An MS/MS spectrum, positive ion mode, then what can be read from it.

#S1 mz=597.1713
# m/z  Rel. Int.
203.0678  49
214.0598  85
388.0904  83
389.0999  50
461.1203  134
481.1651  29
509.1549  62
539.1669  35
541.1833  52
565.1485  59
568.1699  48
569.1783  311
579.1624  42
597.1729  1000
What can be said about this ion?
Ion C32H30NaO10+, likely [M+Na]+ of C32H30O10; structure open. This ion alone may not settle the call. Observed at 5.8 min.
Annotated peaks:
  597.1729 precursor
  579.1624 C32H28NaO9+ loss of H2O
  569.1783 C31H30NaO9+ loss of CO
  568.1699 C31H29NaO9+•
  565.1485 C31H26NaO9+ loss of CH4O
  541.1833 C30H30NaO8+ loss of C2O2
  539.1669 C30H28NaO8+ loss of C2H2O2
  481.1651 C30H25O6+
  461.1203 C24H22NaO8+
  389.0999 C21H18NaO6+
  214.0598 C11H11NaO3+•
  203.0678 C10H12NaO3+

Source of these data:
Species: Stachytarpheta cayennensis
MS platform: Q Exactive
Method: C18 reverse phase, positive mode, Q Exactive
Material: plant
Extract: methanol-water (4:1)
Latitude and longitude as deposited: 21.64 N, 158.05 W
Project: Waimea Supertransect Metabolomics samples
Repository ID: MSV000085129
